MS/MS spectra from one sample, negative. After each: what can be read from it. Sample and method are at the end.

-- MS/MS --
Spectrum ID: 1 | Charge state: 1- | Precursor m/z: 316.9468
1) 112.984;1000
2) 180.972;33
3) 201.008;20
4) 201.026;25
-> Probably not a sample metabolite as such: salt cluster ion, C5HO6F6Na2-. Estimated probability 0.91. RT 8.0 min. Energy setting: 30.

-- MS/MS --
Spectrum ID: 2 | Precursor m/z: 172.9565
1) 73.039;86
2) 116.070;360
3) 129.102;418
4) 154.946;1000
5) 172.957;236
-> Likely inorganic or metal-containing ion. A better scan would help confirm this. Estimated probability 0.78. The spectrum may be mixed. RT 8.1 min. Energy setting: 30.

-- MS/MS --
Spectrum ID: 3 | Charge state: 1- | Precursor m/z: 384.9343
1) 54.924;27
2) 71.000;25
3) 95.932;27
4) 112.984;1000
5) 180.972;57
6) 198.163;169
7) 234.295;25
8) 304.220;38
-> Likely inorganic or metal-containing ion. Estimated probability 0.65. RT 8.1 min. Energy setting: 30.

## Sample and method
Species: Homo sapiens
Instrument: Thermo Q Exactive Plus Orbitrap
Method: HILIC, negative mode
Material: jejunum lumen supernatant
Time: time point 20
Sample: factor: Time point 20
Dataset: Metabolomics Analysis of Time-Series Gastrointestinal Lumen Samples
